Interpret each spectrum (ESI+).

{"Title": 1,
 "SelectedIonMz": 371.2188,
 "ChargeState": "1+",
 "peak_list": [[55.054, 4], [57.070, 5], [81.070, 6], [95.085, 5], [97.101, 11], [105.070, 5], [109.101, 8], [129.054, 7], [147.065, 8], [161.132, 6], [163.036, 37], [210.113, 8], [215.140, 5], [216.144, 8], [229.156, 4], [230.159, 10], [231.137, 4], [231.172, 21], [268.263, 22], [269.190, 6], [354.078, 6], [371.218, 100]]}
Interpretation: Tentative composition C21H32NaO4+. RT 5.7 min.
Fragment ions: 371.218 C21H32NaO4+ (precursor) | 269.190 C19H25O+ | 231.172 C14H24NaO+ | 231.137 C15H19O2+ | 229.156 C14H22NaO+ | 215.140 C13H20NaO+ | 163.036 C7H8NaO3+ | 161.132 C12H17+ | 147.065 C6H11O4+ | 129.054 C6H9O3+ | 109.101 C8H13+ | 105.070 C8H9+ | 97.101 C7H13+ | 95.085 C7H11+ | 81.070 C6H9+ | 57.070 C4H9+ | 55.054 C4H7+

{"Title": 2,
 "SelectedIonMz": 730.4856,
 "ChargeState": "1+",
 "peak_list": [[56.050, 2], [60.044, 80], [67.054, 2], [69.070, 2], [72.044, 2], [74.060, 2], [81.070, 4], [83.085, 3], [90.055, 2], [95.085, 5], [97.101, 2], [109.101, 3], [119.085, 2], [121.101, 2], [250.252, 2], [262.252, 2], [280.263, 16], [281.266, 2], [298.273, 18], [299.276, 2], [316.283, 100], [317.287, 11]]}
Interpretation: Candidate ion formulas, none certain: C42H68NO9+ (score 0.60, explains 91%). Top candidate: [M+H]+ of C42H67NO9. Under C42H68NO9+: assigned ions: 316.283 C18H38NO3+, 298.273 C18H36NO2+, 280.263 C18H34NO+, 95.085 C7H11+, 81.070 C6H9+, 60.044 C2H6NO+. RT 5.8 min.

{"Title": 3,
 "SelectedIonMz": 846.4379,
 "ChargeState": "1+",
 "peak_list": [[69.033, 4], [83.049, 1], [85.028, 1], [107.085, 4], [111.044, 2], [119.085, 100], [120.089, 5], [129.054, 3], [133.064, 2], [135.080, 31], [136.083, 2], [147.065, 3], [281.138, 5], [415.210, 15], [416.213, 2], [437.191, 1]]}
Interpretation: Tentatively Dimethyldibenzylidene sorbitol, Cc1ccc(C2OC3COC(c4ccc(C)c(C)c4)OC3C(C(O)CO)O2)cc1C or a related isomer (C24H30O6, [2M+NH4]+). Another ion of the same compound would help confirm this. RT 5.8 min.
Fragment ions: 415.210 C24H31O6+ | 281.138 C15H21O5+ | 135.080 C9H11O+ | 119.085 C9H11+ | 69.033 C4H5O+

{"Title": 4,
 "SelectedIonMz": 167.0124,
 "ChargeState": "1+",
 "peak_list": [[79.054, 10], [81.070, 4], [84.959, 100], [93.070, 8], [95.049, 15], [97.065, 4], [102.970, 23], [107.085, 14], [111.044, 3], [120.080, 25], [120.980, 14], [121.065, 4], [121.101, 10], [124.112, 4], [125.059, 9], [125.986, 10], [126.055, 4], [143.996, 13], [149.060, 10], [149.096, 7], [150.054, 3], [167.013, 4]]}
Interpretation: Probably not a sample metabolite as such: calcium adduct ion, CaC5H7N2O2+. A better scan would help confirm this. RT 5.8 min.

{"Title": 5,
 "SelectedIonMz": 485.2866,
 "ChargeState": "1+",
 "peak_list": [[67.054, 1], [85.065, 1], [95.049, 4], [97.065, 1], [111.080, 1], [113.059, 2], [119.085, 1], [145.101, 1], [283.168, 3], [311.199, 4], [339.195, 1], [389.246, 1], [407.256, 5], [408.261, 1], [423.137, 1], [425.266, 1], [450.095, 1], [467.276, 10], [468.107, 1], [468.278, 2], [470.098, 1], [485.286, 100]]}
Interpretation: Composition C29H41O6+; not identified further. A better scan would help confirm this. RT 5.8 min.
Fragment ions: 485.286 C29H41O6+ (precursor) | 425.266 C27H37O4+ | 407.256 C27H35O3+ | 389.246 C27H33O2+ | 339.195 C22H27O3+ | 311.199 C21H27O2+ | 283.168 C19H23O2+ | 145.101 C11H13+ | 119.085 C9H11+ | 113.059 C6H9O2+ | 111.080 C7H11O+ | 97.065 C6H9O+ | 95.049 C6H7O+ | 85.065 C5H9O+ | 67.054 C5H7+

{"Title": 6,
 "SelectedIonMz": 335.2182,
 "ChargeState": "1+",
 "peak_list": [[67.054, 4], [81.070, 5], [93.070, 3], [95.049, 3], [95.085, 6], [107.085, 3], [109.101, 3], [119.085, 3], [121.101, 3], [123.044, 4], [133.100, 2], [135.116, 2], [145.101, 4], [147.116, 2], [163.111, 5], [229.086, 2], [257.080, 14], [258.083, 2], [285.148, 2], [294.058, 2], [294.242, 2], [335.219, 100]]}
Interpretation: Likely formula C18H32O4 ([M+Na]+, ion C18H32NaO4+). A better scan would help confirm this. RT 5.8 min.
Fragment ions: 335.219 C18H32NaO4+ (precursor) | 163.111 C11H15O+ | 147.116 C11H15+ | 145.101 C11H13+ | 135.116 C10H15+ | 133.100 C10H13+ | 123.044 C7H7O2+ | 121.101 C9H13+ | 119.085 C9H11+ | 109.101 C8H13+ | 107.085 C8H11+ | 95.085 C7H11+ | 95.049 C6H7O+ | 93.070 C7H9+ | 81.070 C6H9+ | 67.054 C5H7+

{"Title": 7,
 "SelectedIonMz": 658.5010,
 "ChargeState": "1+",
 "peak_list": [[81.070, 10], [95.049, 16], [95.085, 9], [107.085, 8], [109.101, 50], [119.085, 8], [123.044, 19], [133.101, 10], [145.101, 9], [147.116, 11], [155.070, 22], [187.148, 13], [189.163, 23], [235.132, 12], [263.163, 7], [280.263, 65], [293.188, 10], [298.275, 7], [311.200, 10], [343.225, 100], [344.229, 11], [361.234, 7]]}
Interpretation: Small ions: 155.070 C8H11O3+, 147.116 C11H15+, 145.101 C11H13+, 133.101 C10H13+, 123.044 C7H7O2+, 119.085 C9H11+, 109.101 C8H13+, 107.085 C8H11+, 95.085 C7H11+, 95.049 C6H7O+, 81.070 C6H9+. RT 5.8 min.

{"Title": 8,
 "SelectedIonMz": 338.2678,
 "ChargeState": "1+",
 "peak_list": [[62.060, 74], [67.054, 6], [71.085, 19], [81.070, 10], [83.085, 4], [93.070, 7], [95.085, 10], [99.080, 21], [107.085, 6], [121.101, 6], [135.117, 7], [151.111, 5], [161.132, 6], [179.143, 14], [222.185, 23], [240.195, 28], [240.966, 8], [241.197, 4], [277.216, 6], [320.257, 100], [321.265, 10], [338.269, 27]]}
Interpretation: Probably NAE 18:3;O, C20H35NO3, as [M+H]+. RT 5.9 min.
Fragment ions: 338.269 C20H36NO3+ (precursor) | 321.265 C20H35NO2+• | 320.257 C20H34NO2+ | 277.216 C18H29O2+ | 240.195 C14H26NO2+ | 222.185 C14H24NO+ | 179.143 C12H19O+ | 161.132 C12H17+ | 151.111 C10H15O+ | 135.117 C10H15+ | 121.101 C9H13+ | 107.085 C8H11+ | 99.080 C6H11O+ | 95.085 C7H11+ | 93.070 C7H9+ | 83.085 C6H11+ | 81.070 C6H9+ | 71.085 C5H11+ | 67.054 C5H7+ | 62.060 C2H8NO+

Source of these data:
Species: Alternaria
Instrument: Q Exactive
Study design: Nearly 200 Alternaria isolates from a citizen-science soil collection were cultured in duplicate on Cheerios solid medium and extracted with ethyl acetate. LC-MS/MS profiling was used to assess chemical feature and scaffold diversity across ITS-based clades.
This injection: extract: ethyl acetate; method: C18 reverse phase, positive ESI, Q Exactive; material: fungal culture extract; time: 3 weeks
Data set: Chemical and Genetic Fungal Diversity
MassIVE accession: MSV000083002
